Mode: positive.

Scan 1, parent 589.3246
70.0651 8 "C4H8N+"
74.0600 5 "C3H8NO+"
86.0964 23 "C5H12N+"
91.0543 21 "C7H7+"
102.0550 6 "C4H8NO2+"
116.0708 19 "C5H10NO2+"
158.0963 3
174.0917 13 "C11H12NO+"
176.1067 7 "C11H14NO+"
220.0969 100 "C12H14NO3+"
229.1549 11 "C11H21N2O3+"
317.1846 5
333.1817 4
361.1750 16 "C19H25N2O5+"
-> Tentative composition C30H45N4O8+. tR 348 s.

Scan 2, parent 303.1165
84.0446 10 "C4H6NO+"
172.0761 11 "C11H10NO+"
180.1020 15 "C10H14NO2+"
187.0991 23 "C12H13NO+•"
205.0555 11 "C11H11NOS+•"
216.0839 7 "C13H14NS+"
218.0637 28 "C12H12NOS+"
219.0713 19 "C12H13NOS+•"
220.0792 35 "C12H14NOS+"
229.0561 22 "C13H11NOS+•"
232.0800 12 "C13H14NOS+"
244.0793 51 "C14H14NOS+"
261.1059 25 "C14H17N2OS+"
303.1162 100 "C16H19N2O2S+ precursor"
-> Tentative composition C16H19N2O2S+. tR 354 s.

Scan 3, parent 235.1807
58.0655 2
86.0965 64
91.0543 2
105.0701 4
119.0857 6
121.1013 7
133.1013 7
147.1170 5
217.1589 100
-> Likely formula C14H22N2O ([M+H]+, ion C14H23N2O+). Some main peaks are unassigned, so the spectrum may be mixed. tR 355 s.

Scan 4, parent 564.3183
62.0602 100
67.0544 21 "C5H7+"
79.0543 26 "C6H7+"
81.0699 20 "C6H9+"
91.0544 33 "C7H7+"
93.0700 29 "C7H9+"
105.0701 28 "C8H9+"
107.0856 18 "C8H11+"
117.0702 17 "C9H9+"
131.0857 19 "C10H11+"
145.1015 18 "C11H13+"
388.2850 34 "C24H38NO3+"
413.3042 42
431.3142 34
-> Tentative composition C27H50NO9S+. This scan alone may not settle the call. tR 354 s.

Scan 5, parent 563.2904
68.0495 17 "C4H6N+"
70.0652 28 "C4H8N+"
86.0965 77 "C5H12N+"
112.0757 36 "C6H10NO+"
116.0707 81 "C5H10NO2+"
120.0809 87 "C8H10N+"
124.1122 25 "C8H14N+"
181.1340 56 "C10H17N2O+"
209.1288 20 "C11H17N2O2+"
225.1600 82 "C12H21N2O2+"
253.1546 66 "C13H21N2O3+"
263.1390 100 "C14H19N2O3+"
356.1963 18 "C20H26N3O3+"
400.2234 54 "C22H30N3O4+"
-> Likely formula C28H42N4O6S ([M+H]+, ion C28H43N4O6S+). tR 342 s.

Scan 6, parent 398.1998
55.0546 6 "C4H7+"
69.0702 8 "C5H9+"
70.0653 9 "C4H8N+"
79.0544 7 "C6H7+"
81.0698 6 "C6H9+"
85.0285 8 "C4H5O2+"
93.0699 7 "C7H9+"
95.0855 10 "C7H11+"
105.0699 8 "C8H9+"
109.1015 6 "C8H13+"
119.0857 8 "C9H11+"
147.1172 6 "C11H15+"
217.1589 85 "C15H21O+"
235.1692 100 "C15H23O2+"
-> Tentative composition C20H32NO5S+. tR 354 s.

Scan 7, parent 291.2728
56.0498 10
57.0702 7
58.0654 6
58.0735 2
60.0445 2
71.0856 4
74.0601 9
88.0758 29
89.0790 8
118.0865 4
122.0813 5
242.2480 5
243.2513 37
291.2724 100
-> Likely formula C16H35NO3 ([M+H]+, ion C16H36NO3+). Likely class: Organonitrogen compounds. What was isolated is the M+1 isotope of that ion. tR 352 s.

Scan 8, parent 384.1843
72.0810 12 "C4H10N+"
81.0699 9 "C6H9+"
84.0444 19 "C4H6NO+"
85.0283 10 "C4H5O2+"
88.0394 10 "C3H6NO2+"
116.0163 11 "C4H6NOS+"
130.0501 33 "C5H8NO3+"
162.0221 100 "C5H8NO3S+"
179.0526 39 "C10H11OS+"
181.0681 11 "C10H13OS+"
205.0680 15 "C12H13OS+"
235.1155 30 "C14H19OS+"
310.1108 20 "C15H20NO4S+"
328.1214 20 "C15H22NO5S+"
-> Likely formula C19H29NO5S ([M+H]+, ion C19H30NO5S+). Likely class: Carboxylic acids and derivatives. tR 353 s.

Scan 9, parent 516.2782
55.0546 6 "C4H7+"
81.0700 8 "C6H9+"
95.0856 7 "C7H11+"
107.0857 6 "C8H11+"
123.0441 100 "C7H7O2+"
126.0220 21
147.0441 12 "C9H7O2+"
209.1321 7 "C16H17+"
305.2109 50 "C19H29O3+"
319.2418 6 "C24H31+"
323.2217 37 "C19H31O4+"
329.2117 5
337.2523 11 "C24H33O+"
462.2676 29
-> Likely formula C25H38O10 ([M+NH4]+, ion C25H42NO10+). tR 349 s.

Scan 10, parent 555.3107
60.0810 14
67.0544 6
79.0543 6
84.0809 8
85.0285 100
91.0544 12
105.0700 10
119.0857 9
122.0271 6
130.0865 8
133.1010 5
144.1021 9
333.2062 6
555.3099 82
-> Small ions: 144.1021 C7H14NO2+, 133.1010 C10H13+, 130.0865 C6H12NO2+, 119.0857 C9H11+, 105.0700 C8H9+, 91.0544 C7H7+, 85.0285 C4H5O2+, 84.0809 C5H10N+, 79.0543 C6H7+, 67.0544 C5H7+, 60.0810 C3H10N+. Commonly read as 85.0285 (the acylcarnitine marker), though other structures fit. Ranked ion formulas (unconfirmed): C28H47N2O7S+ 0.47. tR 347 s.

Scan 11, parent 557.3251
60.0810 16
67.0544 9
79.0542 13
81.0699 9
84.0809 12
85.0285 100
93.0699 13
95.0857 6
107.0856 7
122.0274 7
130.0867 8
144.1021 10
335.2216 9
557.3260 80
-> Small ions: 144.1021 C7H14NO2+, 130.0867 C6H12NO2+, 107.0856 C8H11+, 95.0857 C7H11+, 93.0699 C7H9+, 85.0285 C4H5O2+, 84.0809 C5H10N+, 81.0699 C6H9+, 79.0542 C6H7+, 67.0544 C5H7+, 60.0810 C3H10N+. Commonly read as 85.0285 (the acylcarnitine marker), though other structures fit. Ranked ion formulas (unconfirmed): C31H45N2O7+ 0.12. tR 360 s.

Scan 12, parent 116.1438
70.0653 15
72.0808 2 "C4H10N+"
74.0965 51 "C4H12N+"
98.0964 1
116.1436 100 "C7H18N+ precursor"
-> Likely formula C7H17N ([M+H]+, ion C7H18N+). Likely class: Organonitrogen compounds. tR 345 s.
Candidates for C7H17N [M+H]+, with the chance of each: 0.17 Butylisopropylamine, CCCCNC(C)C | 0.03 methanidyl(dipropyl)azanium, [CH2-][NH+](CCC)CCC | 0.80 not listed

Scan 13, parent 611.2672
126.0222 91 "C2H8NO3S+"
157.1013 14 "C12H13+"
183.1165 14 "C14H15+"
208.0639 26 "C7H14NO4S+"
209.1330 22
227.1436 18 "C16H19O+"
235.1478 14
317.2265 19
335.2362 56
460.2516 44 "C23H40O7S+•"
478.2617 100
496.2736 31
514.2836 68 "C26H44NO7S+"
531.3098 18 "C26H47N2O7S+"
-> Likely formula C26H43NO10S2 ([M+NH4]+, ion C26H47N2O10S2+). tR 355 s.
Candidates for C26H43NO10S2 [M+NH4]+, with the chance of each: 0.06 CC(CCC(=O)NCCS(=O)(=O)O)C1CCC2C3C(=O)CC4CC(OS(=O)(=O)O)CCC4(C)C3CC(O)C12C (in silico) | 0.04 CC(CCC(=O)NCCS(=O)(=O)O)C1CCC2C3C(OS(=O)(=O)O)CC4CC(=O)CCC4(C)C3CC(O)C12C (in silico) | 0.90 not listed

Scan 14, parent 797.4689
81.0699 32 "C6H9+"
85.0285 48 "C4H5O2+"
95.0128 32 "C5H3O2+"
95.0856 73 "C7H11+"
107.0856 47 "C8H11+"
109.1013 53 "C8H13+"
119.0856 34 "C9H11+"
121.1012 33 "C9H13+"
133.1013 34 "C10H13+"
141.0183 100 "C6H5O4+"
163.0601 31 "C6H11O5+"
203.1797 31 "C15H23+"
423.3617 84 "C30H47O+"
441.3724 76 "C30H49O2+"
-> [M+H]+ of C42H68O14; a weak lead is Soyasaponin III, CC1(C)CC(O)C2(C)CCC3(C)C(=CCC4C5(C)CCC(OC6OC(C(=O)O)C(O)C(O)C6OC6OC(CO)C(O)C(O)C6O)C(C)(CO)C5CCC43C)C2C1 or something close to it. tR 363 s.
Candidates for C42H68O14 [M+H]+, with the chance of each: 0.29 Soyasaponin III, CC1(C)CC(O)C2(C)CCC3(C)C(=CCC4C5(C)CCC(OC6OC(C(=O)O)C(O)C(O)C6OC6OC(CO)C(O)C(O)C6O)C(C)(CO)C5CCC43C)C2C1 | 0.71 not listed

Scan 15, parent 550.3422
67.0544 14 "C5H7+"
81.0700 18 "C6H9+"
93.0702 17 "C7H9+"
95.0856 13 "C7H11+"
105.0701 15 "C8H9+"
107.0860 16 "C8H11+"
109.1016 17 "C8H13+"
119.0860 16 "C9H11+"
133.1015 12 "C10H13+"
145.1014 18 "C11H13+"
159.1175 20 "C12H15+"
381.3157 34
399.3260 84
417.3363 100
-> Composition C27H52NO8S+; not identified further. This scan alone may not settle the call. tR 344 s.

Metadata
Organism or sample type: Mus musculus
Acquired on: Q Exactive
Sample metadata: strain: C57BL/6J; method: Q Exactive; material: feces
Dataset: Hyperglycemic Gut Antibiotic Resilience
Accession: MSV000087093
